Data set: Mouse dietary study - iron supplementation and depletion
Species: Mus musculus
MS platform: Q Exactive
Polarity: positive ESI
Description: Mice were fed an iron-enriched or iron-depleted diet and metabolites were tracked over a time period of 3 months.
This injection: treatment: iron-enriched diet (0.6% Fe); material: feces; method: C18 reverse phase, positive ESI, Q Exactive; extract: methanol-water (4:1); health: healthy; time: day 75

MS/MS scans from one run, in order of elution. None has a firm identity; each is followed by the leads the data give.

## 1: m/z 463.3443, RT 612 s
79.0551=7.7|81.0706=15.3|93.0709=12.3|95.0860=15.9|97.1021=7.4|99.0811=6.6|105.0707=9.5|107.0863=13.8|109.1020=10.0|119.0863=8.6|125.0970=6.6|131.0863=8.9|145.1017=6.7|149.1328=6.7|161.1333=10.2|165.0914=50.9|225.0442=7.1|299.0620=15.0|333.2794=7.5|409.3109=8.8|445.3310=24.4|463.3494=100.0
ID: Small ions: 161.1333 C12H17+, 149.1328 C11H17+, 145.1017 C11H13+, 131.0863 C10H11+, 125.0970 C8H13O+, 119.0863 C9H11+, 109.1020 C8H13+, 107.0863 C8H11+, 105.0707 C8H9+, 99.0811 C6H11O+, 97.1021 C7H13+, 95.0860 C7H11+, 93.0709 C7H9+, 81.0706 C6H9+, 79.0551 C6H7+. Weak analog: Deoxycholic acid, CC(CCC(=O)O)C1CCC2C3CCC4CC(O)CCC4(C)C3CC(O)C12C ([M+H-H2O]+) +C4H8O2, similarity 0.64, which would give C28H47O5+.

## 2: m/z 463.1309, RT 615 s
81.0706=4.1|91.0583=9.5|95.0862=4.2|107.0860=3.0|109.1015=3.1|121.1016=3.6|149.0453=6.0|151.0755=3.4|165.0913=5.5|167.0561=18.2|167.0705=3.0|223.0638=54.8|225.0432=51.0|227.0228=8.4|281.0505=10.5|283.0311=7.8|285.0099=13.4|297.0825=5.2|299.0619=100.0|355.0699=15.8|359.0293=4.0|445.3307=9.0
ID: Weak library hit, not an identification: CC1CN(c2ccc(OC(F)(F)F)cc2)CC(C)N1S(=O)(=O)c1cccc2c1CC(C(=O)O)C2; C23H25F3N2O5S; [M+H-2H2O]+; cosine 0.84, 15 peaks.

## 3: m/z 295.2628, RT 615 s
81.0706=71.8 <C6H9+>|83.0862=72.5 <C6H11+>|90.9773=100.0|93.0705=37.4 <C7H9+>|95.0861=83.5 <C7H11+>|97.1017=72.8 <C7H13+>|107.0860=37.5 <C8H11+>|109.1017=61.0 <C8H13+>|119.0860=31.1 <C9H11+>|121.1016=41.3 <C9H13+>|133.1014=42.7 <C10H13+>|135.1171=35.8 <C10H15+>|147.1169=37.7 <C11H15+>|149.1328=34.3 <C11H17+>|158.9642=43.3|161.1326=37.6 <C12H17+>|165.1279=26.5 <C11H17O+>|175.1483=28.9|179.1433=35.5 <C12H19O+>|245.2267=90.4 <C18H29+ (loss of CH6O2)>|263.2373=70.5 <C18H31O+ (loss of CH4O)>|277.2166=61.7
ID: Likely formula C19H34O2 ([M+H]+, ion C19H35O2+).

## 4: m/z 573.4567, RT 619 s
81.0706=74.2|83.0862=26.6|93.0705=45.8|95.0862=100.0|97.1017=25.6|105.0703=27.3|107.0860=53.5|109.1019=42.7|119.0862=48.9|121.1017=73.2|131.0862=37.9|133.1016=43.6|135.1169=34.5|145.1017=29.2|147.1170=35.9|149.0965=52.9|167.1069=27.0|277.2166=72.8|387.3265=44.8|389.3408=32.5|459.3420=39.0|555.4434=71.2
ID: Small ions: 147.1170 C11H15+, 145.1017 C11H13+, 135.1169 C10H15+, 133.1016 C10H13+, 131.0862 C10H11+, 121.1017 C9H13+, 119.0862 C9H11+, 109.1019 C8H13+, 107.0860 C8H11+, 105.0703 C8H9+, 97.1017 C7H13+, 95.0862 C7H11+, 93.0705 C7H9+, 83.0862 C6H11+, 81.0706 C6H9+.

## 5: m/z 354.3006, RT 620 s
81.0706=11.4 <C6H9+>|83.0861=8.9 <C6H11+>|90.0555=11.6|93.0705=9.3 <C7H9+>|95.0862=8.4 <C7H11+>|107.0861=11.6 <C8H11+>|109.1017=6.7 <C8H13+>|121.1016=8.2 <C9H13+>|125.0963=10.4 <C8H13O+>|135.1171=6.2 <C10H15+>|147.1170=7.0 <C11H15+>|149.1326=7.2 <C11H17+>|151.1120=16.3 <C10H15O+>|161.1326=13.4 <C12H17+>|175.1475=7.7|184.0735=6.5|203.1276=16.6|241.1956=7.8 <C18H25+>|259.2050=6.2|277.2163=100.0 <C18H29O2+ (loss of C3H11NO)>|309.2421=24.7|354.3016=7.7 <precursor>
ID: A weak lead: FA 21:3;O, C21H36O3, [M+NH4]+.

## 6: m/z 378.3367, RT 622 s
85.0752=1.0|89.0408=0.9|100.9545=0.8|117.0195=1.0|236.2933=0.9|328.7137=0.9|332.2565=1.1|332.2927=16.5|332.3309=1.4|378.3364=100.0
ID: Ion formula probably C24H44NO2+.

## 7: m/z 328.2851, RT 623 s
81.0706=23.8 <C6H9+>|83.0862=7.5 <C6H11+>|93.0705=6.1 <C7H9+>|95.0861=24.2 <C7H11+>|97.1018=8.2 <C7H13+>|99.0810=34.0 <C6H11O+>|107.0860=8.7 <C8H11+>|109.1017=14.9 <C8H13+>|121.1015=9.1 <C9H13+>|123.1172=7.7 <C9H15+>|125.0965=8.1 <C8H13O+>|135.1171=12.5 <C10H15+>|137.1328=7.0 <C10H17+>|147.1170=31.4 <C11H15+>|153.1275=8.7 <C10H17O+>|163.1485=7.8 <C12H19+>|165.1276=10.9 <C11H17O+>|173.1328=7.9 <C13H17+>|243.2109=17.7 <C18H27+ (loss of CH11NO3)>|261.2216=27.4 <C18H29O+ (loss of CH9NO2)>|279.2321=100.0 <C18H31O2+ (loss of CH7NO)>|311.2583=28.0 <C19H35O3+ (loss of NH3)>
ID: Likely formula C19H34O3 ([M+NH4]+, ion C19H38NO3+).

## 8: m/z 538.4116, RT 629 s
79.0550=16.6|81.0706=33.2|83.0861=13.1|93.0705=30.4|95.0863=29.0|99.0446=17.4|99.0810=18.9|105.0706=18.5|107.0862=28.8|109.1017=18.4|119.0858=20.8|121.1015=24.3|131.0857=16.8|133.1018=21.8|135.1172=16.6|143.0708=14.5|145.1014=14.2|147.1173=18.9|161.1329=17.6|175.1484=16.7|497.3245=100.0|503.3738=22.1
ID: Small ions: 161.1329 C12H17+, 147.1173 C11H15+, 145.1014 C11H13+, 143.0708 C7H11O3+, 135.1172 C10H15+, 133.1018 C10H13+, 131.0857 C10H11+, 121.1015 C9H13+, 119.0858 C9H11+, 109.1017 C8H13+, 107.0862 C8H11+, 105.0706 C8H9+, 99.0810 C6H11O+, 99.0446 C5H7O2+, 95.0863 C7H11+, 93.0705 C7H9+, 83.0861 C6H11+, 81.0706 C6H9+, 79.0550 C6H7+.

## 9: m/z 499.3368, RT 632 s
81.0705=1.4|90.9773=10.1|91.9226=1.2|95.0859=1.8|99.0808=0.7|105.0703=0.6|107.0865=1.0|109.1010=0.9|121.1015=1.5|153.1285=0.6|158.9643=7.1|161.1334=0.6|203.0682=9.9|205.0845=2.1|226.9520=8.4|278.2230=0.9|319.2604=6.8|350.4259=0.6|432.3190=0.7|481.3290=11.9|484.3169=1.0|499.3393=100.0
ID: Likely formula C29H48O5 ([M+Na]+, ion C29H48NaO5+).

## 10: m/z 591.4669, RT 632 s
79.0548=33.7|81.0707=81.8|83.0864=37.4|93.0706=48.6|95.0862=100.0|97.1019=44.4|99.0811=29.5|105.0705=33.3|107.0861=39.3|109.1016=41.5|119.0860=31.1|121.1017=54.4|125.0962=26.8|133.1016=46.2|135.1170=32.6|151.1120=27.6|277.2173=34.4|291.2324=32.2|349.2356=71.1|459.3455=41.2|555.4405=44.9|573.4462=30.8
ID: Small ions: 135.1170 C10H15+, 133.1016 C10H13+, 121.1017 C9H13+, 119.0860 C9H11+, 109.1016 C8H13+, 107.0861 C8H11+, 105.0705 C8H9+, 99.0811 C6H11O+, 97.1019 C7H13+, 95.0862 C7H11+, 93.0706 C7H9+, 83.0864 C6H11+, 81.0707 C6H9+, 79.0548 C6H7+.

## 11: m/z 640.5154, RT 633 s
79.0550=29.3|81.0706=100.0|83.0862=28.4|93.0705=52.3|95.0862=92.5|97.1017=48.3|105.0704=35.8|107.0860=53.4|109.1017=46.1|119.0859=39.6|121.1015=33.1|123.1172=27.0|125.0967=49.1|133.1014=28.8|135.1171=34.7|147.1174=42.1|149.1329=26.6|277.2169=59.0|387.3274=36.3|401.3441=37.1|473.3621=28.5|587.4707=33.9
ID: Formula candidates: C37H70NO7+, score 0.73. Assuming C37H70NO7+: peaks explained: 587.4707 C37H63O5+, 277.2169 C18H29O2+, 149.1329 C11H17+, 147.1174 C11H15+, 135.1171 C10H15+, 133.1014 C10H13+, 125.0967 C8H13O+, 123.1172 C9H15+, 121.1015 C9H13+, 119.0859 C9H11+, 109.1017 C8H13+, 107.0860 C8H11+, 105.0704 C8H9+, 97.1017 C7H13+, 95.0862 C7H11+, 93.0705 C7H9+, 83.0862 C6H11+, 81.0706 C6H9+, 79.0550 C6H7+.

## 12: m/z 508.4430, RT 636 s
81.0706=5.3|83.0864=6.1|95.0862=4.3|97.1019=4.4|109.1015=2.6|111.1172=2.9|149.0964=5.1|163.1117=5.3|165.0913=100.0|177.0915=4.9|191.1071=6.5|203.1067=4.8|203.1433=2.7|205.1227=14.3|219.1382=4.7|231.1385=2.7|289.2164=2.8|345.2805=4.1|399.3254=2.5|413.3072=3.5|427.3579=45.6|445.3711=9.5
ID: Small ions: 83.0864 C6H11+, 81.0706 C6H9+.

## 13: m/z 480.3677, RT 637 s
81.0706=17.7 <C6H9+>|99.0810=22.7 <C6H11O+>|107.0861=7.3 <C8H11+>|131.0858=7.4 <C10H11+>|161.1329=12.2 <C12H17+>|175.1481=8.2 <C13H19+>|187.1482=12.7 <C14H19+>|223.0640=11.6|269.2263=14.6|285.2213=7.4|287.2371=27.9 <C20H31O+>|297.2211=9.4|299.0613=9.7|315.2318=9.7|367.2988=9.9|385.3101=43.6 <C26H41O2+ (loss of C2H9NO3)>|395.2939=27.4|403.3200=23.7|413.3053=100.0 <C27H41O3+ (loss of CH9NO2)>|431.3170=24.4 <C27H43O4+ (loss of CH7NO)>|445.3318=9.6 <C28H45O4+ (loss of H2O + NH3)>|480.3712=11.0 <precursor>
ID: Ion formula probably C28H50NO5+.

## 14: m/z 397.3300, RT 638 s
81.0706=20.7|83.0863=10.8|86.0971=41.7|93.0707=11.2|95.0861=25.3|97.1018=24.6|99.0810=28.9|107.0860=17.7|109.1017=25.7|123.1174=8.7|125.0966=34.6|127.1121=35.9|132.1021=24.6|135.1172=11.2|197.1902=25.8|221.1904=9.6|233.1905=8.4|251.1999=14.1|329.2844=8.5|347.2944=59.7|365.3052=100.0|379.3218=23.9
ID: Neutral losses: H2O to 379.3218, CH4O to 365.3052. Small ions: 135.1172 C10H15+, 127.1121 C8H15O+, 125.0966 C8H13O+, 123.1174 C9H15+, 109.1017 C8H13+, 107.0860 C8H11+, 99.0810 C6H11O+, 97.1018 C7H13+, 95.0861 C7H11+, 93.0707 C7H9+, 86.0971 C5H12N+, 83.0863 C6H11+, 81.0706 C6H9+.

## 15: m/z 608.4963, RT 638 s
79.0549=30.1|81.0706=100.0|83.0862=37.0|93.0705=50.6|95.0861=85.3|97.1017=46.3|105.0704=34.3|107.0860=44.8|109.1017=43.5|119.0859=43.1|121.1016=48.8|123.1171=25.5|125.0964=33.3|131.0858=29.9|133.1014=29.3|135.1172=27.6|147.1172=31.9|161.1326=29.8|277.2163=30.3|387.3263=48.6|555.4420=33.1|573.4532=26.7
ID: Small ions: 161.1326 C12H17+, 147.1172 C11H15+, 135.1172 C10H15+, 133.1014 C10H13+, 131.0858 C10H11+, 125.0964 C8H13O+, 123.1171 C9H15+, 121.1016 C9H13+, 119.0859 C9H11+, 109.1017 C8H13+, 107.0860 C8H11+, 105.0704 C8H9+, 97.1017 C7H13+, 95.0861 C7H11+, 93.0705 C7H9+, 83.0862 C6H11+, 81.0706 C6H9+, 79.0549 C6H7+.

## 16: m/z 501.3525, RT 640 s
81.0705=3.5 <C6H9+>|93.0707=2.5 <C7H9+>|95.0863=4.1 <C7H11+>|97.1019=4.6 <C7H13+>|107.0862=2.4 <C8H11+>|109.1017=3.3 <C8H13+>|121.1013=3.0 <C9H13+>|125.0966=3.1 <C8H13O+>|137.0962=2.7 <C9H13O+>|175.0732=6.0 <C9H12NaO2+>|201.0527=3.0 <C10H10NaO3+>|203.1281=8.0 <C10H19O4+>|204.1319=5.0|219.0632=23.8 <C10H12NaO4+>|305.2822=4.1 <C19H38NaO+>|439.3568=2.8 <C28H48NaO2+ (loss of CH2O3)>|440.3264=3.2 <C27H45NaO3+•>|441.3350=2.4 <C27H46NaO3+ (loss of C2H4O2)>|457.3657=10.4 <C28H50NaO3+ (loss of CO2)>|468.3607=10.9|483.3437=31.8|501.3542=100.0 <precursor>
ID: Likely formula C29H50O5 ([M+Na]+, ion C29H50NaO5+).
Possible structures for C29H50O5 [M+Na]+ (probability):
- CC1=C(C)C2(OO)OC(C)(CCCC(C)CCCC(C)CCCC(C)C)CCC23OC3(C)C1=O 30%
- CC1=C2CCC(C)(CCCC(C)CCCC(C)CCCC(C)C)OC2(OO)C2(C)OC2(C)C1=O 16%
- CCCCCCCCCCCCCCCCC1(C)CCC23OC2(C)C(=O)C(C)=C(C)C3(OO)O1 5%
- CC1=C(C)C2(OO)OC(C)(CCCC(C)CCCC(C)CCCC(C)CO)CCC2=C(C)C1=O (in silico) 3%
- something else 46%

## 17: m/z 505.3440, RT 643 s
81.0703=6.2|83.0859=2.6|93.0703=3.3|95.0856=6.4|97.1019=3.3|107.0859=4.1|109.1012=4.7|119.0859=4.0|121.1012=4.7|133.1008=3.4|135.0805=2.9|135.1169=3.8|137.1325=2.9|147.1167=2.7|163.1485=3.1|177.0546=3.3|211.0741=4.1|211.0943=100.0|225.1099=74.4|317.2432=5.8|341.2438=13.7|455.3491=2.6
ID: Small ions: 95.0856 C7H11+, 81.0703 C6H9+.

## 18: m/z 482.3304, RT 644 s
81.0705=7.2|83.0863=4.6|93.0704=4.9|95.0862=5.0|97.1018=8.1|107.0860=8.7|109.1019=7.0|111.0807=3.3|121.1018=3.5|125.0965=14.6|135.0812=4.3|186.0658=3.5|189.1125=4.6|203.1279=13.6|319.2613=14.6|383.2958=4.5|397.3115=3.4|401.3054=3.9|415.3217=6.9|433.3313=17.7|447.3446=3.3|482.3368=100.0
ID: Small ions: 135.0812 C9H11O+, 125.0965 C8H13O+, 121.1018 C9H13+, 111.0807 C7H11O+, 109.1019 C8H13+, 107.0860 C8H11+, 97.1018 C7H13+, 95.0862 C7H11+, 93.0704 C7H9+, 83.0863 C6H11+, 81.0705 C6H9+.

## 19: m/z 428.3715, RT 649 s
81.0707=24.2 <C6H9+>|83.0863=19.5 <C6H11+>|93.0704=9.2 <C7H9+>|95.0861=25.2 <C7H11+>|97.1016=17.2 <C7H13+>|99.0810=69.9 <C6H11O+>|107.0859=10.2 <C8H11+>|109.1017=16.2 <C8H13+>|111.1171=7.8 <C8H15+>|121.1015=10.0 <C9H13+>|123.1172=8.4 <C9H15+>|125.0967=7.0 <C8H13O+>|133.1016=8.1 <C10H13+>|141.1276=7.7 <C9H17O+>|164.0832=12.0 <C10H12O2+•>|165.0912=66.0 <C10H13O2+>|166.0953=17.2|263.2367=8.3|361.3112=26.5 <C24H41O2+ (loss of CH9NO2)>|379.3206=14.3 <C24H43O3+ (loss of CH7NO)>|393.3367=100.0 <C25H45O3+ (loss of H2O + NH3)>|411.3494=20.6 <C25H47O4+ (loss of NH3)>
ID: Likely formula C25H46O4 ([M+NH4]+, ion C25H50NO4+).

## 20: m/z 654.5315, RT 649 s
81.0706=100.0 <C6H9+>|83.0861=34.8 <C6H11+>|93.0704=39.5 <C7H9+>|95.0862=96.3 <C7H11+>|97.1017=49.4 <C7H13+>|99.0811=40.5 <C6H11O+>|107.0861=57.5 <C8H11+>|109.1018=51.7 <C8H13+>|119.0860=35.1 <C9H11+>|121.1015=43.7 <C9H13+>|123.1174=32.2 <C9H15+>|125.0964=62.5 <C8H13O+>|131.0857=33.4 <C10H11+>|135.1169=38.4 <C10H15+>|147.1171=42.6 <C11H15+>|161.1328=31.6 <C12H17+>|203.1278=34.2 <C10H19O4+>|277.2163=67.9 <C18H29O2+>|291.2319=32.6 <C19H31O2+>|309.2431=46.8 <C19H33O3+>|401.3425=49.0|487.3797=30.5
ID: Ion formula probably C38H72NO7+. This scan alone may not settle the call.

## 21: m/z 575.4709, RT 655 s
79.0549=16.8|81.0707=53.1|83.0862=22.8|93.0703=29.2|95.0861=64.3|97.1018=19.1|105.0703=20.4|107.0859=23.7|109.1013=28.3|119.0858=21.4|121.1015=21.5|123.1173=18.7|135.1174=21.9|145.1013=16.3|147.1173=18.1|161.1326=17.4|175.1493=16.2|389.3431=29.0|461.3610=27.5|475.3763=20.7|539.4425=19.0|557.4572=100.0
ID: Small ions: 161.1326 C12H17+, 147.1173 C11H15+, 145.1013 C11H13+, 135.1174 C10H15+, 123.1173 C9H15+, 121.1015 C9H13+, 119.0858 C9H11+, 109.1013 C8H13+, 107.0859 C8H11+, 105.0703 C8H9+, 97.1018 C7H13+, 95.0861 C7H11+, 93.0703 C7H9+, 83.0862 C6H11+, 81.0707 C6H9+, 79.0549 C6H7+.

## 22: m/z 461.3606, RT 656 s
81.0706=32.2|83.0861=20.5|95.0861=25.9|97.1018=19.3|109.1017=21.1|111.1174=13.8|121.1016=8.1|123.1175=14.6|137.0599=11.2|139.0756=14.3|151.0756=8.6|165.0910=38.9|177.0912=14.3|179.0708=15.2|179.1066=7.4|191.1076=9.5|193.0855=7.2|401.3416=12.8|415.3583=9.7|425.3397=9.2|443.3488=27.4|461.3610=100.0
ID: Neutral losses: 2 H2O to 425.3397, C2H4O2 to 401.3416. Small ions: 123.1175 C9H15+, 121.1016 C9H13+, 111.1174 C8H15+, 109.1017 C8H13+, 97.1018 C7H13+, 95.0861 C7H11+, 83.0861 C6H11+, 81.0706 C6H9+. Formula candidates: C24H49N2O6+, score 0.16.
